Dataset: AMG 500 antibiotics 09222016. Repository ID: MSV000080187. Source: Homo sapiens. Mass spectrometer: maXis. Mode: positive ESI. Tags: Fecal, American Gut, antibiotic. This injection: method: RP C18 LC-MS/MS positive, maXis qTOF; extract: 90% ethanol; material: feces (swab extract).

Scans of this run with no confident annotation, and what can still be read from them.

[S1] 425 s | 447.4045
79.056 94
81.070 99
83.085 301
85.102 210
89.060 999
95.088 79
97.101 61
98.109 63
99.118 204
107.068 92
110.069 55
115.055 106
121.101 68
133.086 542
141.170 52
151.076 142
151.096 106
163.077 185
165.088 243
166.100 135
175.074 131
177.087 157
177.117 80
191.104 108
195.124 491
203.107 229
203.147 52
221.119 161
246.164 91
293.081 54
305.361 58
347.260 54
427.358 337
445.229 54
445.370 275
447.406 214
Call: Ion formula C26H55O5+; adduct and structure open. A better scan would help confirm this.

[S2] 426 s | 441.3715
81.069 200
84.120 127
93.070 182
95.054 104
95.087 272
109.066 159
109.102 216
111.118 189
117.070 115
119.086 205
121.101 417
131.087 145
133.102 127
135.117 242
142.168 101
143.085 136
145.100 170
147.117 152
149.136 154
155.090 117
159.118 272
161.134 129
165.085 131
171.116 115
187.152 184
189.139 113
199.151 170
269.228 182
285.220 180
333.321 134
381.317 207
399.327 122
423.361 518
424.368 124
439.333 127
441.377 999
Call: Neutral losses: H2O to 423.361. By mass alone: 171.116 C13H15+, 147.117 C11H15+, 143.085 C11H11+, 135.117 C10H15+, 121.101 C9H13+, 117.070 C9H9+, 93.070 C7H9+. No formula scored well. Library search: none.

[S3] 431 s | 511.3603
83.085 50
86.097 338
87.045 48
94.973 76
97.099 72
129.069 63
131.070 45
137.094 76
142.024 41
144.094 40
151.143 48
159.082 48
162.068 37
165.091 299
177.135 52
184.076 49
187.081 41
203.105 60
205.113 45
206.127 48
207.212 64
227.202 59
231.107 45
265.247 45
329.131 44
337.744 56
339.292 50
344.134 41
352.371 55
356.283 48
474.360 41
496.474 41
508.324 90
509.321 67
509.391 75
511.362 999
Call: By mass alone: 129.069 C10H9+, 87.045 C4H7O2+, 86.097 C5H12N+, 83.085 C6H11+. No formula scored well. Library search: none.

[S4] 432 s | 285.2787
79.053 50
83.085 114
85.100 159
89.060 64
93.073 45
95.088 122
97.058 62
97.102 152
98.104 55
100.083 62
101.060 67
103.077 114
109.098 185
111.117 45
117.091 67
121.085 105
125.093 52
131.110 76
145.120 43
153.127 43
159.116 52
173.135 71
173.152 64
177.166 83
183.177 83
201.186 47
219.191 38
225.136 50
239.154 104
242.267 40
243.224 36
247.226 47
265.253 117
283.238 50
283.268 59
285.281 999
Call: By mass alone: 117.091 C6H13O2+, 111.117 C8H15+, 101.060 C5H9O2+, 97.102 C7H13+, 83.085 C6H11+. No formula scored well. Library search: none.

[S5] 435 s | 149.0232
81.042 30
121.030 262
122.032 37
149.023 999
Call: Tentative composition C8H5O3+.

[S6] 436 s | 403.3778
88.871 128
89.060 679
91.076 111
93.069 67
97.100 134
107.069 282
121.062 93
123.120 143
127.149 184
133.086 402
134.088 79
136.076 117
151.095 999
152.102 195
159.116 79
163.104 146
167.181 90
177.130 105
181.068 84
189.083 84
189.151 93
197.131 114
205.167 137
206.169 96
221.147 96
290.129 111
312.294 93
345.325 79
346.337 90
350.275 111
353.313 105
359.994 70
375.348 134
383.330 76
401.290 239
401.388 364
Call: C24H51O4+; most likely C24H50O4 as [M+H]+. No structure assigned.

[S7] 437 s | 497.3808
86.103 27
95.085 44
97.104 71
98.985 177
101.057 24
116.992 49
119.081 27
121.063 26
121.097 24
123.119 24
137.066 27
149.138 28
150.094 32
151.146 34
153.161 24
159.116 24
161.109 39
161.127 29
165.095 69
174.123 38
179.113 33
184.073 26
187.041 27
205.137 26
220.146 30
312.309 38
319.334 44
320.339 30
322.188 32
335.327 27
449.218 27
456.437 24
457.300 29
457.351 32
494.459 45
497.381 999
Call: Neutral losses: C6H10O5 to 335.327. By mass alone: 174.123 C7H16N3O2+, 159.116 C12H15+, 119.081 C4H11N2O2+, 95.085 C7H11+. No formula scored well. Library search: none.

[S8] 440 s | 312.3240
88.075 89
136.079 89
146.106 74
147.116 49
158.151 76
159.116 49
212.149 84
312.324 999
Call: Tentative composition C20H42NO+. A better scan would help confirm this.

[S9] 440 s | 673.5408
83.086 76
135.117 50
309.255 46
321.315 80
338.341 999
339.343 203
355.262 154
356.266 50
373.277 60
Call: Ion formula C42H73O6+; adduct and structure open. A better scan would help confirm this. Much of the strong signal is not assigned to this ion.

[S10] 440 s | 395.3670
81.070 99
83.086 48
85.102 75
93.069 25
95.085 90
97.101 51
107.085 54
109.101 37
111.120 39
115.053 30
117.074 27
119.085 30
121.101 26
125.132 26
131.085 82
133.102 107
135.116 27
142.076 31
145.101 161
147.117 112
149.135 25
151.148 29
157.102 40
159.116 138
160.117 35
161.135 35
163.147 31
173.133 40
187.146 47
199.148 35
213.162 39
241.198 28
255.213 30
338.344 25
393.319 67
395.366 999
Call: Tentative composition C29H47+. Likely class: Steroids and steroid derivatives.
Candidates, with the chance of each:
- Ikshusterol, CCC(CCC(C)C1CCC2C3C(O)C=C4CC(O)CCC4(C)C3CCC12C)C(C)C as [M+H-2H2O]+ 0.19
- Stigmast-4-ene-3,6-diol, CCC(CCC(C)C1CCC2C3CC(O)C4=CC(O)CCC4(C)C3CCC12C)C(C)C as [M+H-2H2O]+ 0.04
- CCC(CCC(C)C1CCC2C3C=CC4=CC=CCC4(C)C3CCC12C)C(C)C as [M+H]+ 0.04
- something else 0.73
Peaks:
- m/z 81.070 C6H9+
- m/z 83.086 C6H11+
- m/z 85.102 C6H13+
- m/z 93.069 C7H9+
- m/z 95.085 C7H11+
- m/z 97.101 C7H13+
- m/z 107.085 C8H11+
- m/z 109.101 C8H13+
- m/z 115.053 C9H7+
- m/z 119.085 C9H11+
- m/z 121.101 C9H13+
- m/z 125.132 C9H17+
- m/z 131.085 C10H11+
- m/z 135.116 C10H15+
- m/z 145.101 C11H13+
- m/z 147.117 C11H15+
- m/z 151.148 C11H19+
- m/z 157.102 C12H13+
- m/z 159.116 C12H15+
- m/z 173.133 C13H17+
- m/z 199.148 C15H19+
- m/z 395.366 precursor

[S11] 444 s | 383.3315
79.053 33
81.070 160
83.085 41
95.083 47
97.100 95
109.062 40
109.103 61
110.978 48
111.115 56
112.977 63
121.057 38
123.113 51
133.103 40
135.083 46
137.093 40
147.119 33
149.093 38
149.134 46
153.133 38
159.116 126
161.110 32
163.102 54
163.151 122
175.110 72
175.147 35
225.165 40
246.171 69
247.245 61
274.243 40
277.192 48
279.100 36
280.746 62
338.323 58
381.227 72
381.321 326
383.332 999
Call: Tentative composition C27H43O+.

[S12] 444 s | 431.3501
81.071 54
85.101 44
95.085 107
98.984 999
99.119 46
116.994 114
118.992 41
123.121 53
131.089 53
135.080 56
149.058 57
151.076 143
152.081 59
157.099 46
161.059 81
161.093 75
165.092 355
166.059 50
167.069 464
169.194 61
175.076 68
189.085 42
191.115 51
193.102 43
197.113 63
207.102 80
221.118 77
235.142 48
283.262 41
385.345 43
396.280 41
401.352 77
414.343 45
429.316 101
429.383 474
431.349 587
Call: Tentative composition C28H47O3+. A better scan would help confirm this.

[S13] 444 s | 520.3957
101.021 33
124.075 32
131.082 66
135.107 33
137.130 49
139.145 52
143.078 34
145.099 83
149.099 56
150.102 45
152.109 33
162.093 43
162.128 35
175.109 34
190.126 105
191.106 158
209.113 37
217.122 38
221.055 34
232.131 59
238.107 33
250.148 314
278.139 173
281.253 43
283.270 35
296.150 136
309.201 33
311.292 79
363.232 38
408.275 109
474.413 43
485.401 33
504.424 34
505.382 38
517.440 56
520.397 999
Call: By mass alone: 162.128 C11H16N+, 150.102 C8H12N3+. No formula scored well. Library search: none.

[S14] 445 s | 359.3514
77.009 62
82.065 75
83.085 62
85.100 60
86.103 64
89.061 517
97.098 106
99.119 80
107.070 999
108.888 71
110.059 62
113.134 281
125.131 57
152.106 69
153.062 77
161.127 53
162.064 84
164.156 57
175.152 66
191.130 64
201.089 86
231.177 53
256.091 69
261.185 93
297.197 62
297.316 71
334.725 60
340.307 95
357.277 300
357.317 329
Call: C22H47O3+; most likely C22H46O3 as [M+H]+. No structure assigned. A better scan would help confirm this.
Candidates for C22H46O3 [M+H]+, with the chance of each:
- 2-(2-octadecoxyethoxy)ethanol, CCCCCCCCCCCCCCCCCCOCCOCCO 0.46
- 2-[2-(16-methylheptadecoxy)ethoxy]ethanol, CC(C)CCCCCCCCCCCCCCCOCCOCCO 0.03
- 2-methoxy-3-octadecoxypropan-1-ol, CCCCCCCCCCCCCCCCCCOCC(CO)OC 0.03
- something else 0.48
Peaks:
- m/z 83.085 C6H11+
- m/z 85.100 C6H13+
- m/z 107.070 C4H11O3+
- m/z 125.131 C9H17+

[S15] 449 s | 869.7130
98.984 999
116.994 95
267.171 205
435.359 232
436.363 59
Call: Tentative composition C48H103O8P2+. Another ion of the same compound would help confirm this.
Peaks:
- m/z 98.984 H4O4P+
- m/z 267.171 C12H28O4P+
- m/z 435.359 C24H52O4P+

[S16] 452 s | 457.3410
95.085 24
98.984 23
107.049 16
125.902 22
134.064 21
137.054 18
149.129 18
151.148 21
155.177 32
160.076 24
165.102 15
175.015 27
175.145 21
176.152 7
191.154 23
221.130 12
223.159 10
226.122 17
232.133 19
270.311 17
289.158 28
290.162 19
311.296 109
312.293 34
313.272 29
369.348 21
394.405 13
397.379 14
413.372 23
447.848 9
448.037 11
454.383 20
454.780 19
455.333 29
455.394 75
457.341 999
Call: Ion formula C24H51NaO4P+; adduct and structure open. Another ion of the same compound would help confirm this.
